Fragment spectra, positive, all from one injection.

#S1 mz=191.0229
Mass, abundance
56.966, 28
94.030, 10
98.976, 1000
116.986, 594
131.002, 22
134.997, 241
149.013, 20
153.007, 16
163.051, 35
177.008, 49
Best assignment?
Likely calcium adduct ion: CaC5H11O5+. Estimated probability 0.88. Retention 773 s.

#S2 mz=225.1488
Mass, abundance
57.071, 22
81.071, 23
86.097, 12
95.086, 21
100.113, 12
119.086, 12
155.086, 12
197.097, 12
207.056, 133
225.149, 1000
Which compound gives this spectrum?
Ion formula probably C13H21O3+. Retention 773 s.

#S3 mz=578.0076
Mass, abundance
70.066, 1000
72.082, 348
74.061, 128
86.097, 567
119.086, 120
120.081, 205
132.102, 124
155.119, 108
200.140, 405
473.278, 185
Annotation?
Fragments with one fitting formula: 155.119 C8H15N2O+, 132.102 C6H14NO2+, 120.081 C8H10N+, 119.086 C9H11+, 86.097 C5H12N+. Often a marker: 120.081 (phenylalanine immonium), 86.097 (leucine or isoleucine immonium); isomers are possible. No formula scored well. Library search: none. Retention 772 s.

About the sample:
Organism or sample type: Bacillus amyloliquefaciens
Mass spectrometer: Q Exactive
Study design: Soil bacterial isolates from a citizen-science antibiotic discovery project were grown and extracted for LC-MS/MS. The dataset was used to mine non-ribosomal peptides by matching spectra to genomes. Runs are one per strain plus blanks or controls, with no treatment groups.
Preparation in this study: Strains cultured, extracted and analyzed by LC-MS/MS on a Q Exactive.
Strain: GZYCT-4
Project: Tiny Earth JGI strains Batch 1
MassIVE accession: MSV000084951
